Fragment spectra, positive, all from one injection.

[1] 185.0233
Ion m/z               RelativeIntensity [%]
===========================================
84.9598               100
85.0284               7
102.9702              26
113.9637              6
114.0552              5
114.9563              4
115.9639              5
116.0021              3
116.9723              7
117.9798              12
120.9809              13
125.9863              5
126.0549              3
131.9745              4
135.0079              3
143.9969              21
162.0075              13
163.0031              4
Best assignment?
Likely calcium adduct ion: CaC5H9N2O3+. Elutes at 131 s.

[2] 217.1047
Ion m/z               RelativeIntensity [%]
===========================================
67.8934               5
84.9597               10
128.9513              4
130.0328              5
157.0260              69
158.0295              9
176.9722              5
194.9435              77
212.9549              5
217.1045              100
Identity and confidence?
Likely inorganic or metal-containing ion. A better scan would help confirm this. Elutes at 131 s.

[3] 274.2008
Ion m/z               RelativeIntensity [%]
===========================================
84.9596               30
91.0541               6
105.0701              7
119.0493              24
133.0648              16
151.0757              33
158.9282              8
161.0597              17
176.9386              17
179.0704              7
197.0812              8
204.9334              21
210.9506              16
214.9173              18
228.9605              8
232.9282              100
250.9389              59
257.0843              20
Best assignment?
Ion formula probably C14H28NO4+. This ion alone may not settle the call. Much of the strong signal is not assigned to this ion. Elutes at 132 s.
